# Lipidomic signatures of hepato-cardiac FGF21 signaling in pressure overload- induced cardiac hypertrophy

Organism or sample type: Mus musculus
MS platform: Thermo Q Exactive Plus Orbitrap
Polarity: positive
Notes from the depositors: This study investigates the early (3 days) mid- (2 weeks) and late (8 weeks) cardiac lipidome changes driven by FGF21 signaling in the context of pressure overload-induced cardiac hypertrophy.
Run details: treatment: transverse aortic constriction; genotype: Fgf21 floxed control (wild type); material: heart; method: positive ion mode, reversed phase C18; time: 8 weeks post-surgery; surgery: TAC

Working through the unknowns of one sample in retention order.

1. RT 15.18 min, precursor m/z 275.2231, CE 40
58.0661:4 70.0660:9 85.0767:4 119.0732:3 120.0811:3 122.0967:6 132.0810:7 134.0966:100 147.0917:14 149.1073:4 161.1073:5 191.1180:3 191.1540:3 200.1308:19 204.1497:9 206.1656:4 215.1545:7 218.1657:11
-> Tentative formulas, best first: C16H27N4+, score 0.70. Top candidate: [M+H]+ of C16H26N4. Assuming C16H27N4+: peaks explained: 218.1657 C13H20N3+, 215.1545 C14H19N2+, 204.1497 C12H18N3+, 161.1073 C10H13N2+, 147.0917 C9H11N2+, 132.0810 C9H10N+, 85.0767 C4H9N2+, 70.0660 C4H8N+. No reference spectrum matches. The spectrum may be mixed.

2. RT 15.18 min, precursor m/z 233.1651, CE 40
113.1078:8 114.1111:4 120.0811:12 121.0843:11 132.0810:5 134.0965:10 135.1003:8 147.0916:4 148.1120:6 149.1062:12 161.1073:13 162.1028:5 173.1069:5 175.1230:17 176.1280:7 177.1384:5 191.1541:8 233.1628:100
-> Losses from the precursor: C2H2O to 191.1541. Fragments with one fitting formula: 162.1028 C9H12N3+, 132.0810 C9H10N+, 113.1078 C6H13N2+. Formula: undetermined. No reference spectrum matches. The spectrum may be mixed.

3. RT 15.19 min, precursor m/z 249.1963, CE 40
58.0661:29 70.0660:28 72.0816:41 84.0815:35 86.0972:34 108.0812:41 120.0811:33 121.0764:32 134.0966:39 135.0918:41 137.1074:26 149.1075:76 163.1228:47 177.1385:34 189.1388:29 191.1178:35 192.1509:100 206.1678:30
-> Fragments with one fitting formula: 149.1075 C9H13N2+, 137.1074 C8H13N2+, 121.0764 C7H9N2+, 108.0812 C7H10N+, 86.0972 C5H12N+, 84.0815 C5H10N+, 72.0816 C4H10N+, 70.0660 C4H8N+, 58.0661 C3H8N+. Possible markers: 86.0972 (leucine or isoleucine immonium), 84.0815 (lysine or pipecolate immonium), 70.0660 (proline immonium). Formula: undetermined. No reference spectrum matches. The spectrum may be mixed.

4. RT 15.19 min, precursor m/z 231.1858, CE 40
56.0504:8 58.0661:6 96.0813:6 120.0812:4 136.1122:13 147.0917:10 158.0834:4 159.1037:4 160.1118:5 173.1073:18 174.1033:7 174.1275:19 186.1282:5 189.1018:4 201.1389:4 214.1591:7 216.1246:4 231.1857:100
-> Losses from the precursor: NH3 to 214.1591. Fragments with one fitting formula: 136.1122 C9H14N+, 96.0813 C6H10N+, 58.0661 C3H8N+, 56.0504 C3H6N+. Formula: undetermined. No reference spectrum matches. The spectrum may be mixed.

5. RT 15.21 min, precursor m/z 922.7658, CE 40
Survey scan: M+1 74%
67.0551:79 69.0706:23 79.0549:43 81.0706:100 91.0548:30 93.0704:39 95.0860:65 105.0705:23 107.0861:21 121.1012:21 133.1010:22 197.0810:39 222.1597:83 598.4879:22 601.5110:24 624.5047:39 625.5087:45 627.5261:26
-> Fragments with one fitting formula: 121.1012 C9H13+, 107.0861 C8H11+, 105.0705 C8H9+, 95.0860 C7H11+, 93.0704 C7H9+, 91.0548 C7H7+, 81.0706 C6H9+, 79.0549 C6H7+, 69.0706 C5H9+, 67.0551 C5H7+. Possible markers: 91.0548 (benzyl or tropylium). Formula: undetermined. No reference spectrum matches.

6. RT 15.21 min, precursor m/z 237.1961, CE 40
70.0660:28[C4H8N+ (loss of C10H17NO)] 84.0815:15[C5H10N+ (loss of C9H15NO)] 94.0657:28[C6H8N+ (loss of C8H17NO)] 99.0924:15[C5H11N2+ (loss of C9H14O)] 111.0557:41[C5H7N2O+ (loss of C9H18)] 111.0920:16[C6H11N2+ (loss of C8H14O)] 122.0967:18 123.0920:41[C7H11N2+ (loss of C7H14O)] 134.0967:16 135.0917:17 137.1073:14[C8H13N2+ (loss of C6H12O)] 151.0864:15 177.1021:18 177.1387:32[C11H17N2+ (loss of C3H8O)] 179.1176:22 180.0891:15 195.1128:100 208.1454:15
-> Tentative composition C14H25N2O+. This ion alone may not settle the call. (p = 0.81) The spectrum may be mixed.

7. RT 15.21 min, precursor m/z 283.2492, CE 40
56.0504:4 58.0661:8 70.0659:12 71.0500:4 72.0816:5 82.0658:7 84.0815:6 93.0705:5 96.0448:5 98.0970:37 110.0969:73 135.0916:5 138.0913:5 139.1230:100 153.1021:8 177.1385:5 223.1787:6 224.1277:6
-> Fragments with one fitting formula: 139.1230 C8H15N2+, 110.0969 C7H12N+, 98.0970 C6H12N+, 84.0815 C5H10N+, 82.0658 C5H8N+, 72.0816 C4H10N+, 70.0659 C4H8N+, 58.0661 C3H8N+. Tentative formulas, best first: C15H31N4O+, score 0.28. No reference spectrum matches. The spectrum may be mixed.

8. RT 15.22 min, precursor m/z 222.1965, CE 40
70.0659:15[C4H8N+ (loss of C9H16N2)] 85.0768:14[C4H9N2+ (loss of C9H15N)] 94.0658:14[C6H8N+ (loss of C7H16N2)] 96.0814:66[C6H10N+ (loss of C7H14N2)] 97.0766:100[C5H9N2+ (loss of C8H15N)] 98.0844:38 108.0812:74[C7H10N+ (loss of C6H14N2)] 115.0870:25 126.0916:65 138.0915:15 146.0965:11 148.1122:10[C10H14N+ (loss of C3H10N2)] 150.0912:12 160.1122:12 165.1386:40[C10H17N2+ (loss of C3H7N)] 167.1178:15 178.1227:55 205.1331:11
-> Tentative composition C13H24N3+. This spectrum alone may not be enough to confirm it. (p = 0.76) The spectrum may be mixed.

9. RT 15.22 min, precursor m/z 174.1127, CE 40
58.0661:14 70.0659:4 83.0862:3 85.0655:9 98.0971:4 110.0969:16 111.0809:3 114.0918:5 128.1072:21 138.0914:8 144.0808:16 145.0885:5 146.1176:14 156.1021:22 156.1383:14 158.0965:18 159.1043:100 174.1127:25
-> C8H16NO3+; most likely C8H15NO3 as [M+H]+. No structure assigned. The spectrum may be mixed.

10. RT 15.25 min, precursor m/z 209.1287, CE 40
56.0505:17[C3H6N+ (loss of C8H11NO2)] 58.0661:33[C3H8N+ (loss of C8H9NO2)] 70.0660:83[C4H8N+ (loss of C7H9NO2)] 84.0815:100[C5H10N+ (loss of C6H7NO2)] 96.0814:18[C6H10N+ (loss of C5H7NO2)] 98.0970:22[C6H12N+ (loss of C5H5NO2)] 108.0812:27[C7H10N+ (loss of C4H7NO2)] 110.0969:48[C7H12N+ (loss of C4H5NO2)] 122.0967:22 124.1123:22[C8H14N+ (loss of C3H3NO2)] 134.0965:19 138.0915:20[C8H12NO+ (loss of C3H5NO)] 140.1070:61[C8H14NO+ (loss of C3H3NO)] 151.1228:20 152.1072:56[C9H14NO+ (loss of C2H3NO)] 152.1266:17 167.1178:18 209.1282:75[precursor]
-> Tentative composition C11H17N2O2+. This ion alone may not settle the call. (p = 0.68) The spectrum may be mixed.

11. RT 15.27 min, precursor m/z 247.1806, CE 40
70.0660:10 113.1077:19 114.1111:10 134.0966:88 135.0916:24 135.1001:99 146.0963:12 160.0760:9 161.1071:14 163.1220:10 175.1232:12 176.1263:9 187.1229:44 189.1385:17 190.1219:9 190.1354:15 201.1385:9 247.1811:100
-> Tentative composition C15H23N2O+. This ion alone may not settle the call. The spectrum may be mixed.

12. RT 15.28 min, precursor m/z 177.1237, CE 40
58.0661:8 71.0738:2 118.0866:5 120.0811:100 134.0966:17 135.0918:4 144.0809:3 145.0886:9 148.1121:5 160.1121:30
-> Fragments with one fitting formula: 58.0661 C3H8N+. Formula: undetermined. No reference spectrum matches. The spectrum may be mixed.

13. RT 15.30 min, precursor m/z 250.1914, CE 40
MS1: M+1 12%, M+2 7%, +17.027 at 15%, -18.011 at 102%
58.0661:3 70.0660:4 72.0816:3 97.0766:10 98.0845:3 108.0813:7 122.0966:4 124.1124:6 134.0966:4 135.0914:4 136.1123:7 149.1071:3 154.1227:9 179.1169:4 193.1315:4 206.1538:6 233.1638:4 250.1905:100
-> Fragments with one fitting formula: 136.1123 C9H14N+, 124.1124 C8H14N+, 108.0813 C7H10N+, 97.0766 C5H9N2+, 72.0816 C4H10N+, 70.0660 C4H8N+, 58.0661 C3H8N+. Possible markers: 70.0660 (proline immonium). Formula: undetermined. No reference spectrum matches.

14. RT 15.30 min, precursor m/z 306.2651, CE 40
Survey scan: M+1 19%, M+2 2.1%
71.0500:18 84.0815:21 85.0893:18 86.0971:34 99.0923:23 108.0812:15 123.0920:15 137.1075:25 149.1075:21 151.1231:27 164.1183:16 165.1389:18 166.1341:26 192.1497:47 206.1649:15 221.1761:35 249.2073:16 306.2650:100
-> Fragments with one fitting formula: 166.1341 C9H16N3+, 165.1389 C10H17N2+, 149.1075 C9H13N2+, 137.1075 C8H13N2+, 123.0920 C7H11N2+, 99.0923 C5H11N2+, 86.0971 C5H12N+, 84.0815 C5H10N+, 71.0500 C4H7O+. Possible markers: 86.0971 (leucine or isoleucine immonium), 84.0815 (lysine or pipecolate immonium). Formula: undetermined. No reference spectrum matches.

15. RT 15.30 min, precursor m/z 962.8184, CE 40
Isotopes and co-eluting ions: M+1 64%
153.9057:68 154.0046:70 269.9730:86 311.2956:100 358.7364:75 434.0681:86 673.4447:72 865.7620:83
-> Tentative composition C62H108NO6+.

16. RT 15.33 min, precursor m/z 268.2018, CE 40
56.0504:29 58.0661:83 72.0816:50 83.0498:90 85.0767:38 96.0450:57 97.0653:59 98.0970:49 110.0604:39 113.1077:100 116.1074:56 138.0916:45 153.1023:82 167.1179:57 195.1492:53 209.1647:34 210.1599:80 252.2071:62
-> Fragments with one fitting formula: 113.1077 C6H13N2+, 98.0970 C6H12N+, 97.0653 C6H9O+, 96.0450 C5H6NO+, 85.0767 C4H9N2+, 83.0498 C5H7O+, 72.0816 C4H10N+, 58.0661 C3H8N+, 56.0504 C3H6N+. Tentative formulas, best first: C14H26N3O2+, score 0.19. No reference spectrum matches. The spectrum may be mixed.

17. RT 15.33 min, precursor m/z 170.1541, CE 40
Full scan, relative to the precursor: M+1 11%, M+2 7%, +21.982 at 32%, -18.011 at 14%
56.0504:6[C3H6N+ (loss of C7H14O)] 58.0661:14[C3H8N+ (loss of C7H12O)] 70.0660:100[C4H8N+ (loss of C6H12O)] 71.0500:5[C4H7O+ (loss of C6H13N)] 72.0816:3 74.0608:4[C3H8NO+ (loss of C7H12)] 82.0658:3 84.0815:5[C5H10N+ (loss of C5H10O)] 85.0767:5 96.0814:3 98.0970:6[C6H12N+ (loss of C4H8O)] 110.0969:9[C7H12N+ (loss of C3H8O)] 112.0761:5[C6H10NO+ (loss of C4H10)] 112.1124:5[C7H14N+ (loss of C3H6O)] 113.1077:6 128.1072:47[C7H14NO+ (loss of C3H6)] 153.1386:10 170.1530:15[precursor]
-> C10H20NO+; most likely C10H19NO as [M+H]+. No structure assigned. (p = 0.73)

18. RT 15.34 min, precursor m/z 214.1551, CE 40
55.0552:10[C4H7+ (loss of C6H13N3O2)] 58.0661:91[C3H8N+ (loss of C7H12N2O2)] 69.0707:10[C5H9+ (loss of C5H11N3O2)] 70.0659:13[C4H8N+ (loss of C6H12N2O2)] 84.0815:58[C5H10N+ (loss of C5H10N2O2)] 86.0971:15[C5H12N+ (loss of C5H8N2O2)] 98.0970:11[C6H12N+ (loss of C4H8N2O2)] 99.0810:18[C6H11O+ (loss of C4H9N3O)] 99.0920:10[C5H11N2+ (loss of C5H9NO2)] 111.0808:17[C7H11O+ (loss of C3H9N3O)] 121.1014:27[C9H13+ (loss of CH7N3O2)] 128.1072:17[C7H14NO+ (loss of C3H6N2O)] 130.0500:9 139.1117:12[C9H15O+ (loss of CH5N3O)] 154.1227:75[C9H16NO+ (loss of CH4N2O)] 196.1454:16[C10H18N3O+ (loss of H2O)] 196.1705:36 214.1564:100[precursor]
-> Tentative composition C10H20N3O2+. (p = 0.76) The spectrum may be mixed.

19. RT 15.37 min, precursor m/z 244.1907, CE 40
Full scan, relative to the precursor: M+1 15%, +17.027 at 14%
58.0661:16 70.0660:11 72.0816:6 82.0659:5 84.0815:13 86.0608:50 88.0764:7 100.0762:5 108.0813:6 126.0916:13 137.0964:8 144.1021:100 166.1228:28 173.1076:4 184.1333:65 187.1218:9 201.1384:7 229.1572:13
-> Fragments with one fitting formula: 88.0764 C4H10NO+, 86.0608 C4H8NO+, 84.0815 C5H10N+, 82.0659 C5H8N+, 72.0816 C4H10N+, 70.0660 C4H8N+, 58.0661 C3H8N+. Formula: undetermined. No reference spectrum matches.

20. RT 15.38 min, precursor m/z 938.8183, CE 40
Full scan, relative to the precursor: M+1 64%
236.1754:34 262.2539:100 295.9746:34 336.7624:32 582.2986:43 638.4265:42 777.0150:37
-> Tentative composition C60H108NO6+. Much of the strong signal is not assigned to this ion.

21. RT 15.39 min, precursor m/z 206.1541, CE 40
58.0661:11[C3H8N+ (loss of C10H12O)] 85.0767:20 94.0657:11[C6H8N+ (loss of C7H12O)] 105.0703:13[C8H9+ (loss of C5H11NO)] 108.0812:12[C7H10N+ (loss of C6H10O)] 120.0812:11 122.0968:23 131.0732:40[C9H9N+•] 132.0811:11[C9H10N+ (loss of C4H10O)] 134.0966:22 135.0918:10 146.0965:78[C10H12N+ (loss of C3H8O)] 148.1121:52[C10H14N+ (loss of C3H6O)] 149.1063:43 149.1154:100 161.1070:12 163.1327:17 189.1360:11
-> C13H20NO+; most likely C13H19NO as [M+H]+. No structure assigned. (p = 0.76) The spectrum may be mixed.
Structure candidates for C13H19NO [M+H]+, most likely first: CC(=O)CC(C)NCCc1ccccc1 (0.41); something else (0.59)

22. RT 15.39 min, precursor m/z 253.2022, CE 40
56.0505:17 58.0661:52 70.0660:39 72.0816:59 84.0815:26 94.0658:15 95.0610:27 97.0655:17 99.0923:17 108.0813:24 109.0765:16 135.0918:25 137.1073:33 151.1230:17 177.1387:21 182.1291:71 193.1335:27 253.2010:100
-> Fragments with one fitting formula: 109.0765 C6H9N2+, 108.0813 C7H10N+, 99.0923 C5H11N2+, 95.0610 C5H7N2+, 94.0658 C6H8N+, 84.0815 C5H10N+, 72.0816 C4H10N+, 70.0660 C4H8N+, 58.0661 C3H8N+, 56.0505 C3H6N+. Possible markers: 84.0815 (lysine or pipecolate immonium), 70.0660 (proline immonium). Tentative formulas, best first: C13H25N4O+, score 0.22. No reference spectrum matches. The spectrum may be mixed.

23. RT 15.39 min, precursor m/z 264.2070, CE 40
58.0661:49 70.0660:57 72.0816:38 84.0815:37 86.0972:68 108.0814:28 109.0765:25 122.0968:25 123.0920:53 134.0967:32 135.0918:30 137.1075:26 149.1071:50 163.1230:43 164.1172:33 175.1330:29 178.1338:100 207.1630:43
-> Fragments with one fitting formula: 137.1075 C8H13N2+, 123.0920 C7H11N2+, 109.0765 C6H9N2+, 108.0814 C7H10N+, 86.0972 C5H12N+, 84.0815 C5H10N+, 72.0816 C4H10N+, 70.0660 C4H8N+, 58.0661 C3H8N+. Possible markers: 86.0972 (leucine or isoleucine immonium), 84.0815 (lysine or pipecolate immonium), 70.0660 (proline immonium). Formula: undetermined. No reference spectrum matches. The spectrum may be mixed.

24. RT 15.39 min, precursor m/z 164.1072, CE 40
56.0505:11[C3H6N+ (loss of C7H8O)] 94.0658:13[C6H8N+ (loss of C4H6O)] 102.0556:5 106.0657:5[C7H8N+ (loss of C3H6O)] 107.0610:25 107.0734:22[C7H9N+•] 108.0813:10[C7H10N+ (loss of C3H4O)] 120.0812:17 121.0888:12[C8H11N+•] 122.0716:12 122.0968:12 135.0917:12 135.1007:10 136.1122:7[C9H14N+ (loss of CO)] 146.0964:8[C10H12N+ (loss of H2O)] 147.0912:28 149.0836:8[C9H11NO+•] 164.1071:100[precursor]
-> Ion formula C10H14NO+; adduct and structure open. (p = 0.92) The spectrum may be mixed.

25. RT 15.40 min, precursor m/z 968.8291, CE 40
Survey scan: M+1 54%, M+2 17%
89.0604:10 99.0810:9[C6H11O+] 105.0702:3 116.1074:100[C6H14NO+] 133.0862:7 177.1124:2
-> Tentative composition C61H110NO7+. This ion alone may not settle the call. (p = 0.57)
